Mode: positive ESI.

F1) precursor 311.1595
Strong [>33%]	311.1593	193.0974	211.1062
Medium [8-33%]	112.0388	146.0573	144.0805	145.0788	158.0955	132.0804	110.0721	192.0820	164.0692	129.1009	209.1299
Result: Best ion formula, uncertain: C15H23N2O5+. tR 172 s.
Annotated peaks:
m/z 112.0388 C5H6NO2+
m/z 129.1009 C6H13N2O+
m/z 132.0804 C9H10N+
m/z 144.0805 C10H10N+
m/z 158.0955 C11H12N+
m/z 164.0692 C9H10NO2+
m/z 193.0974 C10H13N2O2+
m/z 211.1062 C10H15N2O3+
m/z 311.1593 C15H23N2O5+ (precursor)

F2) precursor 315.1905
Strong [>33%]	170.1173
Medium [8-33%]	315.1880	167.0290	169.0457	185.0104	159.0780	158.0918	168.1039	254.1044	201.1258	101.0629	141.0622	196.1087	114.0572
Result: Fragments with one fitting formula: 170.1173 C9H16NO2+. tR 58 s.

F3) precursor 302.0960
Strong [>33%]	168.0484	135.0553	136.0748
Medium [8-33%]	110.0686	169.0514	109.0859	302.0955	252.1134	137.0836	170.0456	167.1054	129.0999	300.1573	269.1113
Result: Best ion formula, uncertain: C15H16N3O2S+. This scan alone may not settle the call. tR 121 s.

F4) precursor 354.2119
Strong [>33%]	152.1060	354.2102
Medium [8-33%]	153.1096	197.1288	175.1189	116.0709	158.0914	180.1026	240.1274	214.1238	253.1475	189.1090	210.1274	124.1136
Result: Fragments with one fitting formula: 158.0914 C6H12N3O2+, 116.0709 C5H10NO2+. tR 153 s.

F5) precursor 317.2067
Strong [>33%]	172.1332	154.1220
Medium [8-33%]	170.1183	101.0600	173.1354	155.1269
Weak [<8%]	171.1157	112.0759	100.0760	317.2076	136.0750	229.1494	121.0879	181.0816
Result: Best ion formula, uncertain: C15H29N2O5+. Class: Carboxylic acids and derivatives. tR 84 s.
Annotated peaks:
m/z 100.0760 C5H10NO+
m/z 101.0600 C5H9O2+
m/z 112.0759 C6H10NO+
m/z 136.0750 C8H10NO+
m/z 154.1220 C9H16NO+
m/z 171.1157 C13H15+
m/z 172.1332 C9H18NO2+
m/z 317.2076 C15H29N2O5+ (precursor)

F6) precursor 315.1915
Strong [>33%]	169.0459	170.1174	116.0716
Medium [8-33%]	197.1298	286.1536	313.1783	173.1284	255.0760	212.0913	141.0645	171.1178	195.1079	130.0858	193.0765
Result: Fragments with one fitting formula: 173.1284 C8H17N2O2+, 170.1174 C9H16NO2+, 130.0858 C6H12NO2+. tR 55 s.

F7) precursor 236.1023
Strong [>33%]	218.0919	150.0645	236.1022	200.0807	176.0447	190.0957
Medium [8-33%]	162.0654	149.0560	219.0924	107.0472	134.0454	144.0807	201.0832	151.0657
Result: Best ion formula, uncertain: C11H14N3O3+. tR 71 s.

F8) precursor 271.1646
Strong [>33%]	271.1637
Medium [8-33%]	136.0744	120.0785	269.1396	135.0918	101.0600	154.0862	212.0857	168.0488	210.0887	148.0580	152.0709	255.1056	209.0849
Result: Fragments with one fitting formula: 154.0862 C8H12NO2+, 152.0709 C8H10NO2+, 135.0918 C8H11N2+, 101.0600 C5H9O2+. tR 162 s.

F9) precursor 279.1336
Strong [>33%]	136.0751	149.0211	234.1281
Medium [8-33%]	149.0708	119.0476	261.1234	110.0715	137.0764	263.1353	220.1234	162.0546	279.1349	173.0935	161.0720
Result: Best ion formula, uncertain: C14H19N2O4+. This scan alone may not settle the call. tR 47 s.

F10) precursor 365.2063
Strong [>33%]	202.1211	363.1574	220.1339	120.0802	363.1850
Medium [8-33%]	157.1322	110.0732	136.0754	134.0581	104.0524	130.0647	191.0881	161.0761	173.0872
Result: Best ion formula, uncertain: C19H29N2O5+. tR 174 s.

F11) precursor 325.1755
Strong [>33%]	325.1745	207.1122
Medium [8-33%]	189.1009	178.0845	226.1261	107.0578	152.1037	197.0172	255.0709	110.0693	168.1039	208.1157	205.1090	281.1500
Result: Best ion formula, uncertain: C16H25N2O5+. This scan alone may not settle the call. tR 145 s.

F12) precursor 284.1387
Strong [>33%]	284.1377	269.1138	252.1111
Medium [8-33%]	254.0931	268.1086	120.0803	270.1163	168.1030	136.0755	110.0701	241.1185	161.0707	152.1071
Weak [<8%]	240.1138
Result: C16H18N3O2+; most likely C16H17N3O2 as [M+H]+. No structure assigned. tR 182 s.

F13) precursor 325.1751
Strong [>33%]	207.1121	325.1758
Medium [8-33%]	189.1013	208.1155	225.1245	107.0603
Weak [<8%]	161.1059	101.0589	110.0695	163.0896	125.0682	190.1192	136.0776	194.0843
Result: Best ion formula, uncertain: C16H25N2O5+. tR 151 s.
Annotated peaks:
m/z 101.0589 C5H9O2+
m/z 107.0603 C6H7N2+
m/z 161.1059 C10H13N2+
m/z 189.1013 C11H13N2O+
m/z 207.1121 C11H15N2O2+
m/z 325.1758 C16H25N2O5+ (precursor)

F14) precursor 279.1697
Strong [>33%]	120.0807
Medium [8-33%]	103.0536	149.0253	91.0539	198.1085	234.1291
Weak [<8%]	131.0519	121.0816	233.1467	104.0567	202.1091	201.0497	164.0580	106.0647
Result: C15H23N2O3+; most likely C15H22N2O3 as [M+H]+. No structure assigned. Class: Carboxylic acids and derivatives. tR 183 s.
Annotated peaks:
m/z 91.0539 C7H7+
m/z 103.0536 C8H7+
m/z 106.0647 C7H8N+
m/z 120.0807 C8H10N+

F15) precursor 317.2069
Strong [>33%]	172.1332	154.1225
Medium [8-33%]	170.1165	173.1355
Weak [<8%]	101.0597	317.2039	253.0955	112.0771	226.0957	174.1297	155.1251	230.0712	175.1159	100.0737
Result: C15H29N2O5+; most likely C15H28N2O5 as [M+H]+. No structure assigned. Class: Carboxylic acids and derivatives. tR 85 s.
Annotated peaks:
m/z 101.0597 C5H9O2+
m/z 154.1225 C9H16NO+
m/z 170.1165 C9H16NO2+
m/z 172.1332 C9H18NO2+
m/z 317.2039 C15H29N2O5+ (precursor)
Structure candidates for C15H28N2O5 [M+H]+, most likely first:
CC(C)C(NC(=O)C(NCCCCC(=O)O)C(C)C)C(=O)O (in silico) (15%)
other (85%)

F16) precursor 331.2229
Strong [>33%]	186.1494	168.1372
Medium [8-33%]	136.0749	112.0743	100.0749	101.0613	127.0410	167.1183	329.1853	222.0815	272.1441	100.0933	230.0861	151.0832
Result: Unassigned. tR 121 s.

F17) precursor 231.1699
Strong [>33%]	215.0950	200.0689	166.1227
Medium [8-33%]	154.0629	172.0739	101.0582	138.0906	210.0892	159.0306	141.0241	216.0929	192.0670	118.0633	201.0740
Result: Best ion formula, uncertain: C11H23N2O3+. This scan alone may not settle the call. Much of the strong signal is not assigned to this ion. tR 48 s.

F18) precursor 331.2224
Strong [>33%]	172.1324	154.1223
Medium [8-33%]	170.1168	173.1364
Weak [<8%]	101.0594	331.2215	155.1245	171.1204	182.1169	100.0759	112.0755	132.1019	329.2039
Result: C16H31N2O5+; most likely C16H30N2O5 as [M+H]+. No structure assigned. This scan alone may not settle the call. tR 174 s.
Annotated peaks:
m/z 101.0594 C5H9O2+
m/z 154.1223 C9H16NO+
m/z 170.1168 C9H16NO2+
m/z 172.1324 C9H18NO2+
m/z 331.2215 C16H31N2O5+ (precursor)

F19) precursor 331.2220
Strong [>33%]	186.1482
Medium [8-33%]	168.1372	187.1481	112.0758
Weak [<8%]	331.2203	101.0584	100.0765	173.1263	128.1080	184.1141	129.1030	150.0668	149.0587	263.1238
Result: Tentative formulas, best first: C16H31N2O5+ 0.50. Top candidate: [M+H]+ of C16H30N2O5. If C16H31N2O5+: fragments: 187.1481 C14H19+, 186.1482 C10H20NO2+, 168.1372 C10H18NO+, 112.0758 C6H10NO+. tR 130 s.

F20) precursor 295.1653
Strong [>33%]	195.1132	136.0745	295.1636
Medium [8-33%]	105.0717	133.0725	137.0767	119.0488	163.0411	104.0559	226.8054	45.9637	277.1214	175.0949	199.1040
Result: Ion formula C15H23N2O4+; adduct and structure open. This scan alone may not settle the call. tR 135 s.

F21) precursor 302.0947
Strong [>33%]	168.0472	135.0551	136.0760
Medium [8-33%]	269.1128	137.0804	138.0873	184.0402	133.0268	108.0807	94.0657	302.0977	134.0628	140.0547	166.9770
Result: Best ion formula, uncertain: C15H16N3O2S+. tR 122 s.
Annotated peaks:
m/z 94.0657 C6H8N+
m/z 108.0807 C7H10N+
m/z 135.0551 C7H7N2O+
m/z 136.0760 C8H10NO+
m/z 168.0472 C8H10NOS+
m/z 302.0977 C15H16N3O2S+ (precursor)
Structure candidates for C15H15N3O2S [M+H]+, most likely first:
Cc1c[nH]c(CSc2nc3ccc(O)cc3[nH]2)c(C)c1=O (39%)
other (61%)

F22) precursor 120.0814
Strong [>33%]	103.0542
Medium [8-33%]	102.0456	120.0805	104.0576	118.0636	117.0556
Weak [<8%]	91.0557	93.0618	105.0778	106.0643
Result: Neutral losses: NH3 to 103.0542. Fragments with one fitting formula: 103.0542 C8H7+. tR 32 s.

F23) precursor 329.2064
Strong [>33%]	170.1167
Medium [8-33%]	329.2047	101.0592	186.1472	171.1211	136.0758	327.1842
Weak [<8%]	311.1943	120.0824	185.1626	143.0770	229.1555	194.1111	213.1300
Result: C16H29N2O5+; most likely C16H28N2O5 as [M+H]+. No structure assigned. Class: Carboxylic acids and derivatives. tR 159 s.
Annotated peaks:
m/z 101.0592 C5H9O2+
m/z 136.0758 C8H10NO+
m/z 170.1167 C9H16NO2+
m/z 311.1943 C16H27N2O4+ loss of H2O
m/z 329.2047 C16H29N2O5+ (precursor)

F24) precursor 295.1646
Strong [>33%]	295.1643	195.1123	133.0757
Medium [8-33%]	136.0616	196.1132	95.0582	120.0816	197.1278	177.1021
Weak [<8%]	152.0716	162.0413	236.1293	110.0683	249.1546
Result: Ion formula C15H23N2O4+; adduct and structure open. This scan alone may not settle the call. tR 156 s.
Annotated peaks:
m/z 133.0757 C8H9N2+
m/z 177.1021 C10H13N2O+
m/z 195.1123 C10H15N2O2+
m/z 197.1278 C10H17N2O2+ loss of C5H6O2
m/z 295.1643 C15H23N2O4+ (precursor)

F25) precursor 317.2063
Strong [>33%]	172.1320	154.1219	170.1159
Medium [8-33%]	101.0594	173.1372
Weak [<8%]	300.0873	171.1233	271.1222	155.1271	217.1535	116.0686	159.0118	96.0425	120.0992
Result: Best ion formula, uncertain: C15H29N2O5+. Class: Carboxylic acids and derivatives. tR 77 s.
Annotated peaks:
m/z 101.0594 C5H9O2+
m/z 154.1219 C9H16NO+
m/z 172.1320 C9H18NO2+
m/z 217.1535 C10H21N2O3+

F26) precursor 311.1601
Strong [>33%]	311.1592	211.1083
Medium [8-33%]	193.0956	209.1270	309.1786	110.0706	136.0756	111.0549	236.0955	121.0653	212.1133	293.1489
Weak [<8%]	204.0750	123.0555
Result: Neutral losses: H2O to 293.1489. Fragments with one fitting formula: 136.0756 C8H10NO+, 123.0555 C6H7N2O+, 111.0549 C5H7N2O+, 110.0706 C5H8N3+. Possible markers: 136.0756 (tyrosine immonium), 110.0706 (histidine immonium). tR 174 s.

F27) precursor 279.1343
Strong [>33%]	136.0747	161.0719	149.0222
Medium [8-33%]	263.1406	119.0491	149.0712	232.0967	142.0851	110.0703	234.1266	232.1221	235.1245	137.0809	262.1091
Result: Best ion formula, uncertain: C14H19N2O4+. This scan alone may not settle the call. tR 44 s.

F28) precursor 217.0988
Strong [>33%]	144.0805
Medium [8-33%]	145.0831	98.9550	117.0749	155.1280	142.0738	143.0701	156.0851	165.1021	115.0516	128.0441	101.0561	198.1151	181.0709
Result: Fragments with one fitting formula: 155.1280 C7H15N4+, 144.0805 C10H10N+. tR 106 s.

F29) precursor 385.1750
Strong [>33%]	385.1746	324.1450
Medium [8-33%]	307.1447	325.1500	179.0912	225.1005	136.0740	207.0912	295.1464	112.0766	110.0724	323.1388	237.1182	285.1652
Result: Best ion formula, uncertain: C21H25N2O5+. tR 170 s.

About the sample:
Organisms in the study include: Homo sapiens, Rattus norvegicus
MS platform: maXis
Preparation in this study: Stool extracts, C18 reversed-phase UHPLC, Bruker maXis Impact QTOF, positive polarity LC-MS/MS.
Material: stool
Method: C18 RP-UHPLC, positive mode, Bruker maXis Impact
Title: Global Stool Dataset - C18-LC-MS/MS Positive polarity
